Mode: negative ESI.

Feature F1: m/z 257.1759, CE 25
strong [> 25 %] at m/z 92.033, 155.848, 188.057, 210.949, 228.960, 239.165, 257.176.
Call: Ion formula probably C14H25O4-. Some main peaks are unassigned, so the spectrum may be mixed. Eluted at 1336 s.

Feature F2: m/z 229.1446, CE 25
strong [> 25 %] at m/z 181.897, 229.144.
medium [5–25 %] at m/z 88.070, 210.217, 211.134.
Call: C12H21O4-; most likely C12H22O4 as [M-H]-. No structure assigned. The spectrum may be mixed. Eluted at 1336 s.

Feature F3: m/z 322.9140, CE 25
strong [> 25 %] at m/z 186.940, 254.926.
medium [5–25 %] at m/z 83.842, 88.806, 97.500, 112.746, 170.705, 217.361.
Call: Probably not a sample metabolite as such: salt cluster ion, C2H6O7F3Na2K2-. Eluted at 1338 s.

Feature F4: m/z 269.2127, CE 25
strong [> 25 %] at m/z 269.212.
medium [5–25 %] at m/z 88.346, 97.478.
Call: Ion formula probably C16H29O3-. This scan alone may not settle the call. Eluted at 1337 s.

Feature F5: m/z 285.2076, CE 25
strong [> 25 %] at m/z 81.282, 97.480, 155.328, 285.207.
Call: Ion formula probably C16H29O4-. This scan alone may not settle the call. Eluted at 1336 s.

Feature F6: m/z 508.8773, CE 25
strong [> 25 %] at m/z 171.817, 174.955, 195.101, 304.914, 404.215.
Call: Likely inorganic or metal-containing ion. Eluted at 1335 s.

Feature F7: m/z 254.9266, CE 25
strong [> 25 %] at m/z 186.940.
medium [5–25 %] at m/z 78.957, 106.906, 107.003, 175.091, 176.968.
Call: Likely inorganic or metal-containing ion. This scan alone may not settle the call. The spectrum may be mixed. Eluted at 1337 s.

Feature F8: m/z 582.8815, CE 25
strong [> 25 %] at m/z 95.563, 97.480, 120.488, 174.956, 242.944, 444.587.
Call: Likely inorganic or metal-containing ion. This scan alone may not settle the call. Eluted at 1337 s.

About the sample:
Organism: Homo sapiens
Instrument: Thermo Q Exactive Orbitrap
Sample: a blank or control run
This injection: medium: DMEM with 10% fetal bovine serum; genotype: control shRNA (shNC); material: renal cancer cells; strain: RCC4; extract: methanol-chloroform lipid extraction; method: negative ion mode
Study: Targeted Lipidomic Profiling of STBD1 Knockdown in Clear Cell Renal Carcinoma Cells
